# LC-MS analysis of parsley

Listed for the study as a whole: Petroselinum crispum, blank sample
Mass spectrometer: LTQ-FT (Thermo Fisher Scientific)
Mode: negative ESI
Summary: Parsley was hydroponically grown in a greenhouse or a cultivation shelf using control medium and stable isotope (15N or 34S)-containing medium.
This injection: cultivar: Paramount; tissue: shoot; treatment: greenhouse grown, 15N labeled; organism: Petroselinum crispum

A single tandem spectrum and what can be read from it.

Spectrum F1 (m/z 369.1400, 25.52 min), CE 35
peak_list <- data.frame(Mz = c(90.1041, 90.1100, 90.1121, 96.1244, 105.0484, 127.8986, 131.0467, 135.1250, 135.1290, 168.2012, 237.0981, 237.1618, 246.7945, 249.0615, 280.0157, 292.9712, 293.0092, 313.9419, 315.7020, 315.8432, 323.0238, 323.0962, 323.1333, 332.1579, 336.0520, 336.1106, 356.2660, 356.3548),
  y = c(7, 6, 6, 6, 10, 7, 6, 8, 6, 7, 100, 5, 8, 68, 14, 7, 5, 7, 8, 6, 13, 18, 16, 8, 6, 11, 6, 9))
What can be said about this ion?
Tentative composition C14H25O11-. Estimated probability 0.86.
Peak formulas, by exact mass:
237.0981 = C9H17O7- (C5H8O4 lost)
249.0615 = C9H13O8- (C5H12O3 lost)
323.1333 = C13H23O9- (CH2O2 lost)
